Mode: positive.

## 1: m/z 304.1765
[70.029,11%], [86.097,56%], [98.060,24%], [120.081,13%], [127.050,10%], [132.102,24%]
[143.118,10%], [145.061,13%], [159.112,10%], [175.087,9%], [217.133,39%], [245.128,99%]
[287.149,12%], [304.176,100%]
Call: Likely N=C(N)NCCCC1NC(=O)C(Cc2ccccc2)NC1=O or a close isomer (C15H21N5O2, [M+H]+). Class: Carboxylic acids and derivatives. Estimated probability 0.71. Retention time: 0.7 min.
Peak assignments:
- 70.029 C3H4NO+
- 86.097 C5H12N+
- 98.060 C5H8NO+
- 120.081 C8H10N+
- 127.050 C5H7N2O2+
- 132.102 C6H14NO2+
- 143.118 C7H15N2O+
- 159.112 C7H15N2O2+
- 175.087 C10H11N2O+
- 217.133 C13H17N2O+ (loss of C2H5N3O)
- 245.128 C14H17N2O2+ (loss of CH5N3)
- 304.176 C15H22N5O2+ precursor
Chance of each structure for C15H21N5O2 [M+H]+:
- N=C(N)NCCCC1NC(=O)C(Cc2ccccc2)NC1=O: 71%
- none of these: 29%

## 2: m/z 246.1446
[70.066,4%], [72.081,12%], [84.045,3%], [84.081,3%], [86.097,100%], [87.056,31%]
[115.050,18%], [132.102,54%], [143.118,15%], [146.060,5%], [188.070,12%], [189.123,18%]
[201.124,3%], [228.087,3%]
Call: [M+H]+ of C10H19N3O4; a weak lead is Gly-Gly-Leu, CC(C)CC(NC(=O)CNC(=O)CN)C(=O)O or something close to it. Class: Carboxylic acids and derivatives. Estimated probability 0.62. Retention time: 0.7 min.
Peak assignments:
- 70.066 C4H8N+
- 72.081 C4H10N+
- 86.097 C5H12N+
- 87.056 C3H7N2O+
- 115.050 C4H7N2O2+
- 132.102 C6H14NO2+
- 143.118 C7H15N2O+
- 146.060 C9H8NO+
- 189.123 C8H17N2O3+ (loss of C2H3NO)
Chance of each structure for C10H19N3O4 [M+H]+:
- Gly-Gly-Leu, CC(C)CC(NC(=O)CNC(=O)CN)C(=O)O: 62%
- Gly-Gly-Ile, CCC(C)C(NC(=O)CNC(=O)CN)C(=O)O: 4%
- none of these: 34%

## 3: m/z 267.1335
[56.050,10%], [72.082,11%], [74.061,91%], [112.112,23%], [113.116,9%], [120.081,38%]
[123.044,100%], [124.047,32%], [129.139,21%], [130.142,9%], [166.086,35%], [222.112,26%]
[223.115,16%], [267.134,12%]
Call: Likely H-Thr-Phe-OH, CC(O)C(N)C(=O)NC(Cc1ccccc1)C(=O)O or a close isomer (C13H18N2O4, [M+H]+). Class: Carboxylic acids and derivatives. Estimated probability 0.77. Retention time: 0.8 min.
Peak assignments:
- 56.050 C3H6N+
- 72.082 C4H10N+
- 74.061 C3H8NO+
- 112.112 C7H14N+
- 120.081 C8H10N+
- 123.044 C7H7O2+
- 166.086 C9H12NO2+
- 222.112 C12H16NO3+ (loss of CH3NO)
- 267.134 C13H19N2O4+ precursor
Chance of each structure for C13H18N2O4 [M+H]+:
- H-Thr-Phe-OH, CC(O)C(N)C(=O)NC(Cc1ccccc1)C(=O)O: 37%
- none of these: 63%

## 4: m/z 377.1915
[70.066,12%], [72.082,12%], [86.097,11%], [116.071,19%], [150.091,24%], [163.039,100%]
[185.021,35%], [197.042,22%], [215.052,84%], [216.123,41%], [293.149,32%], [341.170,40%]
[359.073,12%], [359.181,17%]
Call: Ion C16H29N2O8+, likely [M+H]+ of C16H28N2O8; structure open. Estimated probability 0.72. Retention time: 0.7 min.
Peak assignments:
- 70.066 C4H8N+
- 72.082 C4H10N+
- 86.097 C5H12N+
- 116.071 C5H10NO2+
- 150.091 C9H12NO+
- 163.039 C9H7O3+
- 215.052 C4H11N2O8+
- 216.123 C10H18NO4+
- 293.149 C15H21N2O4+ (loss of CH8O4)
- 341.170 C16H25N2O6+ (loss of 2 H2O)
- 359.181 C16H27N2O7+ (loss of H2O)

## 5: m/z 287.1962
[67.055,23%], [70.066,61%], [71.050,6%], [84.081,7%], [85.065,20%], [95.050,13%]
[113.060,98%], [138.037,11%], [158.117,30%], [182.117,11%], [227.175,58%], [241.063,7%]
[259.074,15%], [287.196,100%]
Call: Ion formula probably C14H27N2O4+. Estimated probability 0.82. Retention time: 0.6 min.
Peak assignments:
- 67.055 C5H7+
- 70.066 C4H8N+
- 71.050 C4H7O+
- 84.081 C5H10N+
- 85.065 C5H9O+
- 95.050 C6H7O+
- 113.060 C6H9O2+
- 158.117 C8H16NO2+
- 182.117 C10H16NO2+
- 227.175 C12H23N2O2+ (loss of C2H4O2)
- 287.196 C14H27N2O4+ precursor

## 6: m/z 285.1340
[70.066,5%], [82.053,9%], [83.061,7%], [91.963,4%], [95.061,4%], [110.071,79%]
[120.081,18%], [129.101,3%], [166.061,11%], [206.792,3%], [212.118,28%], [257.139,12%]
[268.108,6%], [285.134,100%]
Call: Likely CYCLO(-HIS-PHE), O=C1NC(Cc2cnc[nH]2)C(=O)NC1Cc1ccccc1 or a close isomer (C15H16N4O2, [M+H]+). Class: Carboxylic acids and derivatives. Estimated probability 0.71. Retention time: 0.7 min.
Peak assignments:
- 70.066 C4H8N+
- 83.061 C4H7N2+
- 95.061 C5H7N2+
- 110.071 C5H8N3+
- 120.081 C8H10N+
- 166.061 C7H8N3O2+
- 212.118 C13H14N3+ (loss of C2H3NO2)
- 257.139 C14H17N4O+ (loss of CO)
- 268.108 C15H14N3O2+ (loss of NH3)
- 285.134 C15H17N4O2+ precursor
Chance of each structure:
- CYCLO(-HIS-PHE), O=C1NC(Cc2cnc[nH]2)C(=O)NC1Cc1ccccc1 as [M+H]+: 71%
- Phe-his, NC(Cc1ccccc1)C(=O)NC(Cc1cnc[nH]1)C(=O)O as [M+H-H2O]+: 9%
- none of these: 20%

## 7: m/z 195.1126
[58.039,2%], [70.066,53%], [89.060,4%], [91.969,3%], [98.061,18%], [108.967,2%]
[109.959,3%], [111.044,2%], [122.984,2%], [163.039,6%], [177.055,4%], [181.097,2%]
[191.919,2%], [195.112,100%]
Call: [M+H]+ of C10H14N2O2; a weak lead is O=C1C2CCCN2C(=O)C2CCCN12 or something close to it. Estimated probability 0.57. Retention time: 0.7 min.
Peak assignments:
- 70.066 C4H8N+
- 98.061 C5H8NO+ (loss of C5H7NO)
- 111.044 C6H7O2+ (loss of C4H8N2)
- 181.097 C9H13N2O2+ (loss of CH2)
- 195.112 C10H15N2O2+ precursor
Chance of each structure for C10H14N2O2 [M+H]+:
- O=C1C2CCCN2C(=O)C2CCCN12: 57%
- C=CCC1NC(=O)C2CCCN2C1=O: 4%
- none of these: 39%

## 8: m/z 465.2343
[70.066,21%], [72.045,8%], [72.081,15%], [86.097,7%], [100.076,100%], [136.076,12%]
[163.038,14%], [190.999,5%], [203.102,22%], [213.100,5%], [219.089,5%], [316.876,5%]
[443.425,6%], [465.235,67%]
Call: Fragments with one fitting formula: 100.076 C5H10NO+, 86.097 C5H12N+, 72.081 C4H10N+, 72.045 C3H6NO+, 70.066 C4H8N+. Possible markers: 70.066 (proline immonium). Ranked ion formulas (unconfirmed): C22H33N4O7+ (score 0.23, explains 86%). Retention time: 0.7 min.

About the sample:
Acquired on: Orbitrap
Run type: pooled QC
